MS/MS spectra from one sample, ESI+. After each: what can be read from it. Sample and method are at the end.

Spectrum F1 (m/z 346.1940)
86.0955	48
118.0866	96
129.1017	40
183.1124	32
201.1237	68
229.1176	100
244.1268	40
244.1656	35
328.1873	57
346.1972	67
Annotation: [M+H]+ of C15H27N3O6; a weak lead is Glu-Val-Val, CC(C)C(NC(=O)C(NC(=O)C(N)CCC(=O)O)C(C)C)C(=O)O or something close to it. Estimated probability 0.50. Elutes at 1.3 min.
Structure candidates for C15H27N3O6 [M+H]+, most likely first: 36% Glu-Val-Val, CC(C)C(NC(=O)C(NC(=O)C(N)CCC(=O)O)C(C)C)C(=O)O; 64% something else
Peak formulas, by exact mass: 86.0955 = C5H12N+; 118.0866 = C5H12NO2+; 129.1017 = C6H13N2O+; 183.1124 = C9H15N2O2+; 201.1237 = C9H17N2O3+; 229.1176 = C10H17N2O4+; 244.1268 = C10H18N3O4+; 244.1656 = C11H22N3O3+; 328.1873 = C15H26N3O5+ loss of H2O; 346.1972 = C15H28N3O6+ (precursor)

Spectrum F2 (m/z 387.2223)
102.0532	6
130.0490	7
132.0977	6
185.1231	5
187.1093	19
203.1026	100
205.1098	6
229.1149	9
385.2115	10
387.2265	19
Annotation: C17H31N4O6+; most likely C17H30N4O6 as [M+H]+. No structure assigned. This scan alone may not settle the call. Estimated probability 0.79. Elutes at 1.4 min.
Peak formulas, by exact mass: 130.0490 = C5H8NO3+; 203.1026 = C8H15N2O4+; 229.1149 = C5H17N4O6+; 387.2265 = C17H31N4O6+ (precursor)

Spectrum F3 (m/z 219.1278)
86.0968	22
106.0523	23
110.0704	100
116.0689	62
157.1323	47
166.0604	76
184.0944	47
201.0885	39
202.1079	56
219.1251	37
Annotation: Possibly a dimer of the ion at 110.0704. Fragments with one fitting formula: 86.0968 C5H12N+. Elutes at 0.9 min.

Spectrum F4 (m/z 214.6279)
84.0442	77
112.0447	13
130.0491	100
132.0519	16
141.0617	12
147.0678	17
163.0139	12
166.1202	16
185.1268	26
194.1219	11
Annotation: Not annotated. Elutes at 1.3 min.

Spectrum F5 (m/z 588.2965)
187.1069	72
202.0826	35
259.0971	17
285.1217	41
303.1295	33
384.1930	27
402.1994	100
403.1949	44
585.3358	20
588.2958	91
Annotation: Best ion formula, uncertain: C24H42N7O10+. This scan alone may not settle the call. Estimated probability 0.76. Elutes at 1.4 min.
Peak formulas, by exact mass: 187.1069 = C8H15N2O3+; 588.2958 = C24H42N7O10+ (precursor)

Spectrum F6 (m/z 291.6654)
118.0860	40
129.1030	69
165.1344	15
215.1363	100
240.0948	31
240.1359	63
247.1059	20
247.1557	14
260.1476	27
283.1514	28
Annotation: Not annotated. Elutes at 1.5 min.

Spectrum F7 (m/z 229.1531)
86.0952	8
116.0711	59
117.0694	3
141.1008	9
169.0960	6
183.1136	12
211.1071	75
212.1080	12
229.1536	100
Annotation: C11H21N2O3+; most likely C11H20N2O3 as [M+H]+. No structure assigned. Estimated probability 0.92. Elutes at 1.0 min.
Peak formulas, by exact mass: 86.0952 = C5H12N+; 116.0711 = C5H10NO2+; 117.0694 = C9H9+; 141.1008 = C7H13N2O+ loss of C4H8O2; 169.0960 = C8H13N2O2+ loss of C3H8O; 183.1136 = C9H15N2O2+ loss of C2H6O; 229.1536 = C11H21N2O3+ (precursor)

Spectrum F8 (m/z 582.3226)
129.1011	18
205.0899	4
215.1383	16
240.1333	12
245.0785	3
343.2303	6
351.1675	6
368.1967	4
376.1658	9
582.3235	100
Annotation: C26H44N7O8+; most likely C26H43N7O8 as [M+H]+. No structure assigned. This scan alone may not settle the call. Estimated probability 0.76. Elutes at 1.1 min.
Structure candidates for C26H43N7O8 [M+H]+, most likely first: 11% CC(C)C(NC(=O)C1CCCN1C(=O)C(CCCCN)NC(=O)C(CCC(N)=O)NC(=O)C1CCC(=O)N1)C(=O)O (in silico); 89% something else
Peak formulas, by exact mass: 129.1011 = C6H13N2O+; 215.1383 = C10H19N2O3+; 240.1333 = C11H18N3O3+; 351.1675 = C16H23N4O5+; 582.3235 = C26H44N7O8+ (precursor)

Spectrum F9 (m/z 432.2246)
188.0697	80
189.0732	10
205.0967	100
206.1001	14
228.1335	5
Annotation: [M+H]+ of C21H29N5O5; a weak lead is CC(C)CC(NC(=O)C(N)CC(N)=O)C(=O)NC(Cc1c[nH]c2ccccc12)C(=O)O or something close to it. Likely class: Polypeptides. Estimated probability 0.52. Elutes at 1.0 min.
Structure candidates for C21H29N5O5 [M+H]+, most likely first: 23% CC(C)CC(NC(=O)C(N)CC(N)=O)C(=O)NC(Cc1c[nH]c2ccccc12)C(=O)O; 7% CCC(C)C(NC(=O)C(N)CC(N)=O)C(=O)NC(Cc1c[nH]c2ccccc12)C(=O)O; 70% something else
Peak formulas, by exact mass: 188.0697 = C11H10NO2+; 205.0967 = C11H13N2O2+; 228.1335 = C10H18N3O3+

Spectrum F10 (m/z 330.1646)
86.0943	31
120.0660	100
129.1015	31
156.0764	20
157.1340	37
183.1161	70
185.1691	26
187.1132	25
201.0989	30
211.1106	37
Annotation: Best ion formula, uncertain: C14H24N3O6+. This scan alone may not settle the call. Estimated probability 0.72. Elutes at 1.3 min.
Peak formulas, by exact mass: 120.0660 = C4H10NO3+; 129.1015 = C6H13N2O+; 156.0764 = C6H10N3O2+; 157.1340 = C8H17N2O+; 187.1132 = C13H15O+

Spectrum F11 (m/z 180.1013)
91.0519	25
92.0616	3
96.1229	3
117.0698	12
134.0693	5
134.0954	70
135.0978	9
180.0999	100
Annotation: Likely Homophenylalanine, NC(CCc1ccccc1)C(=O)O (C10H13NO2, [M+H]+). Likely class: Carboxylic acids and derivatives. Estimated probability 0.79. Elutes at 1.1 min.
Structure candidates for C10H13NO2 [M+H]+, most likely first: 79% Homophenylalanine, NC(CCc1ccccc1)C(=O)O; 21% something else
Peak formulas, by exact mass: 117.0698 = C9H9+ loss of CH5NO2; 134.0954 = C9H12N+ loss of CH2O2; 180.0999 = C10H14NO2+ (precursor)

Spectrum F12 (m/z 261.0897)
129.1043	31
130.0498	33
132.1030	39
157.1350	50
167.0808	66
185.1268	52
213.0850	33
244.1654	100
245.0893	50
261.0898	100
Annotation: Best ion formula, uncertain: C10H17N2O4S+. This scan alone may not settle the call. Estimated probability 0.70. Elutes at 1.4 min.
Peak formulas, by exact mass: 130.0498 = C5H8NO3+; 132.1030 = C6H14NO2+; 157.1350 = C8H17N2O+; 167.0808 = C8H11N2O2+ loss of C2H6O2S; 185.1268 = C9H17N2O2+ loss of CO2S; 213.0850 = C9H13N2O4+ loss of CH4S; 261.0898 = C10H17N2O4S+ (precursor)

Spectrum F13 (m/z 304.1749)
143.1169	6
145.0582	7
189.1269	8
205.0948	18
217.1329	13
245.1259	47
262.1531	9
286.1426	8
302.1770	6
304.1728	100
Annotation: [M+H]+ of C15H21N5O2; a weak lead is N=C(N)NCCCC1NC(=O)C(Cc2ccccc2)NC1=O or something close to it. This scan alone may not settle the call. Estimated probability 0.55. Elutes at 1.2 min.
Structure candidates for C15H21N5O2 [M+H]+, most likely first: 55% N=C(N)NCCCC1NC(=O)C(Cc2ccccc2)NC1=O; 45% something else
Peak formulas, by exact mass: 143.1169 = C7H15N2O+; 217.1329 = C13H17N2O+ loss of C2H5N3O; 245.1259 = C14H17N2O2+ loss of CH5N3; 262.1531 = C14H20N3O2+ loss of CH2N2; 304.1728 = C15H22N5O2+ (precursor)

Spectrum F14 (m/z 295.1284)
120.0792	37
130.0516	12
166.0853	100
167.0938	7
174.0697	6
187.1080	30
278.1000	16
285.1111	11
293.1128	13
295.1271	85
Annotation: Tentatively Glutamylphenylalanine, NC(CCC(=O)NC(Cc1ccccc1)C(=O)O)C(=O)O (C14H18N2O5, [M+H]+). Likely class: Carboxylic acids and derivatives. Estimated probability 0.56. Elutes at 1.5 min.
Structure candidates for C14H18N2O5 [M+H]+, most likely first: 56% Glutamylphenylalanine, NC(CCC(=O)NC(Cc1ccccc1)C(=O)O)C(=O)O; 44% something else
Peak formulas, by exact mass: 120.0792 = C8H10N+; 166.0853 = C9H12NO2+; 187.1080 = C8H15N2O3+; 278.1000 = C14H16NO5+ loss of NH3; 295.1271 = C14H19N2O5+ (precursor)

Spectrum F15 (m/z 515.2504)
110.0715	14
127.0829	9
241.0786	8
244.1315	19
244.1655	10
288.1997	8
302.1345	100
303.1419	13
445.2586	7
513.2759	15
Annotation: C21H35N6O9+; most likely C21H34N6O9 as [M+H]+. No structure assigned. This scan alone may not settle the call. Estimated probability 0.70. Elutes at 1.3 min.
Peak formulas, by exact mass: 110.0715 = C5H8N3+; 241.0786 = C5H13N4O7+; 244.1655 = C11H22N3O3+; 288.1997 = C12H26N5O3+; 302.1345 = C12H20N3O6+

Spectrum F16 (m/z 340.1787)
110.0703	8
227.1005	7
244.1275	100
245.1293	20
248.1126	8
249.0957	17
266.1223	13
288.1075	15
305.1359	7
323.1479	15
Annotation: Best ion formula, uncertain: C18H22N5O2+. This scan alone may not settle the call. Some main peaks are unassigned, so the spectrum may be mixed. Elutes at 1.2 min.

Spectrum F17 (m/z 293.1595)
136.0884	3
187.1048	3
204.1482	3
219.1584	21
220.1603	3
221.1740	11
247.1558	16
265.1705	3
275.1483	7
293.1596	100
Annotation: Best ion formula, uncertain: C14H21N4O3+. Estimated probability 0.78. Elutes at 1.2 min.
Peak formulas, by exact mass: 204.1482 = C12H18N3+ loss of C2H3NO3; 219.1584 = C12H19N4+ loss of C2H2O3; 221.1740 = C12H21N4+ loss of C2O3; 247.1558 = C13H19N4O+ loss of CH2O2; 275.1483 = C14H19N4O2+ loss of H2O; 293.1596 = C14H21N4O3+ (precursor)

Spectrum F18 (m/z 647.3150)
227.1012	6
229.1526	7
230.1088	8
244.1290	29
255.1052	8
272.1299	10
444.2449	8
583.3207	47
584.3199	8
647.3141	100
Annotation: Best ion formula, uncertain: C26H47N8O9S+. This scan alone may not settle the call. Estimated probability 0.73. Elutes at 1.5 min.

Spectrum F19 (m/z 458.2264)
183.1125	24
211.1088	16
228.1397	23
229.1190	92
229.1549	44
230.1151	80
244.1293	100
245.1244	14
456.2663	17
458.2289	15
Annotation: C19H32N5O8+; most likely C19H31N5O8 as [M+H]+. No structure assigned. Estimated probability 0.77. Elutes at 1.4 min.
Structure candidates for C19H31N5O8 [M+H]+, most likely first: 16% CC(C)C(NC(=O)C(N)CCC(=O)O)C(=O)N1CCCC1C(=O)NC(CC(N)=O)C(=O)O (in silico); 84% something else
Peak formulas, by exact mass: 183.1125 = C9H15N2O2+; 211.1088 = C10H15N2O3+; 228.1397 = C15H18NO+; 229.1190 = C10H17N2O4+; 229.1549 = C11H21N2O3+; 244.1293 = C10H18N3O4+; 245.1244 = C9H17N4O4+; 458.2289 = C19H32N5O8+ (precursor)

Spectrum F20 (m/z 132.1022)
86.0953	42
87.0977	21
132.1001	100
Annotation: C6H14NO2+; most likely C6H13NO2 as [M+H]+. No structure assigned. Likely class: Carboxylic acids and derivatives. This scan alone may not settle the call. Estimated probability 0.87. Elutes at 1.3 min.
Structure candidates for C6H13NO2 [M+H]+, most likely first: 27% Isoleucine, CCC(C)C(N)C(=O)O; 4% Leucine, CC(C)CC(N)C(=O)O; 69% something else
Peak formulas, by exact mass: 86.0953 = C5H12N+ loss of CH2O2; 132.1001 = C6H14NO2+ (precursor)

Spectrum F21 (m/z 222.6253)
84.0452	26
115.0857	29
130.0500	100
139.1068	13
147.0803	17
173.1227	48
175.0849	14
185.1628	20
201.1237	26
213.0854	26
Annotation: No annotation. Elutes at 1.3 min.

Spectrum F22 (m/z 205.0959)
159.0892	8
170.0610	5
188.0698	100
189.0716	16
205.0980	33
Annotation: Likely Tryptophan, NC(Cc1c[nH]c2ccccc12)C(=O)O (C11H12N2O2, [M+H]+). Likely class: Indoles and derivatives. Estimated probability 0.75. Elutes at 1.5 min.
Structure candidates for C11H12N2O2 [M+H]+, most likely first: 75% Tryptophan, NC(Cc1c[nH]c2ccccc12)C(=O)O; 25% something else
Peak formulas, by exact mass: 170.0610 = C11H8NO+ loss of H2O + NH3; 188.0698 = C11H10NO2+ loss of NH3; 205.0980 = C11H13N2O2+ (precursor)

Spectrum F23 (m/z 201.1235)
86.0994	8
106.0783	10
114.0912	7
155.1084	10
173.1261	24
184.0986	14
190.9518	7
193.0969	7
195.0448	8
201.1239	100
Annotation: Best ion formula, uncertain: C9H17N2O3+. This scan alone may not settle the call. Elutes at 1.4 min.

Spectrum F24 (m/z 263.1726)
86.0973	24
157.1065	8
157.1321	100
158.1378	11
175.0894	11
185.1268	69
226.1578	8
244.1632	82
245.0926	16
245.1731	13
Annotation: Precursor loses C6H6 to 185.1268. Fragments with one fitting formula: 86.0973 C5H12N+. Elutes at 1.5 min.

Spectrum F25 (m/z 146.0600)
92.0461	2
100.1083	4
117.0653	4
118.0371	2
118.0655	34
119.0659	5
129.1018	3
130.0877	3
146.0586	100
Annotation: The ion is C9H8NO+. This scan alone may not settle the call. Estimated probability 0.98. Elutes at 1.0 min.
Peak formulas, by exact mass: 118.0655 = C8H8N+ loss of CO; 146.0586 = C9H8NO+ (precursor)

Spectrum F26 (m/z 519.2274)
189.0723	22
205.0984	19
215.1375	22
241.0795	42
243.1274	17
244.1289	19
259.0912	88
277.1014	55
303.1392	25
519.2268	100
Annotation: C21H35N4O11+; most likely C21H34N4O11 as [M+H]+. No structure assigned. Likely class: Polypeptides. This scan alone may not settle the call. Estimated probability 0.91. Elutes at 1.2 min.
Peak formulas, by exact mass: 205.0984 = C11H13N2O2+; 215.1375 = C10H19N2O3+; 243.1274 = C6H19N4O6+; 244.1289 = C10H18N3O4+; 259.0912 = C10H15N2O6+; 303.1392 = C9H23N2O9+; 519.2268 = C21H35N4O11+ (precursor)

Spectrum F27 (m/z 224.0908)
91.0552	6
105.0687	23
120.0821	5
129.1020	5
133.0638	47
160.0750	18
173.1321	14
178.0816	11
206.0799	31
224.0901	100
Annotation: C11H14NO4+; most likely C11H13NO4 as [M+H]+. No structure assigned. Estimated probability 0.77. Elutes at 0.9 min.
Structure candidates for C11H13NO4 [M+H]+, most likely first: 19% CC1(C(=O)O)NCCc2cc(O)c(O)cc21; 4% 2-amino-3,5,6-trimethylterephthalic acid, Cc1c(C)c(C(=O)O)c(N)c(C)c1C(=O)O; 3% 5-amino-2,4,6-trimethylbenzene-1,3-dicarboxylic acid, Cc1c(N)c(C)c(C(=O)O)c(C)c1C(=O)O; 74% something else
Peak formulas, by exact mass: 91.0552 = C7H7+; 105.0687 = C8H9+; 120.0821 = C8H10N+; 133.0638 = C9H9O+ loss of C2H5NO3; 160.0750 = C10H10NO+ loss of CH2O2 + H2O; 206.0799 = C11H12NO3+ loss of H2O; 224.0901 = C11H14NO4+ (precursor)

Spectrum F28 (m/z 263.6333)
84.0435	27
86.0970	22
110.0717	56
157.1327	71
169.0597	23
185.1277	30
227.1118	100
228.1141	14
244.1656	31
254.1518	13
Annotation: No annotation. Elutes at 0.9 min.

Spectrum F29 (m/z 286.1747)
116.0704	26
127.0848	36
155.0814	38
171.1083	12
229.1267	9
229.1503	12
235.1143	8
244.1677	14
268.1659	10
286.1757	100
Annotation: Best ion formula, uncertain: C13H24N3O4+. Estimated probability 0.53. Elutes at 1.2 min.
Structure candidates for C13H23N3O4 [M+H]+, most likely first: 14% CC(C)CC(N)C(=O)NCC(=O)N1CCCC1C(=O)O; 6% Gly-Pro-Leu, CC(C)CC(NC(=O)C1CCCN1C(=O)CN)C(=O)O; 80% something else
Peak formulas, by exact mass: 116.0704 = C5H10NO2+; 127.0848 = C6H11N2O+; 155.0814 = C7H11N2O2+; 244.1677 = C11H22N3O3+ loss of C2H2O; 268.1659 = C13H22N3O3+ loss of H2O; 286.1757 = C13H24N3O4+ (precursor)

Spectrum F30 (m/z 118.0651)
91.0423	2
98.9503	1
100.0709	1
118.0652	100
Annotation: Best ion formula, uncertain: C8H8N+. Estimated probability 0.75. Elutes at 1.1 min.

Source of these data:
Organism or sample type: Staphylococcus epidermidis
Acquired on: maXis
Preparation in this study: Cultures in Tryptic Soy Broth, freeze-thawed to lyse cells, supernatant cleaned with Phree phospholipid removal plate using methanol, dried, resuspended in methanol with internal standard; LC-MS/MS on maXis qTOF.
Sample: extract: methanol; material: bacterial culture supernatant extract; setting: healthy human skin isolate; medium: Tryptic Soy Broth
Study: Staphylococcus healthy skin isolates
Repository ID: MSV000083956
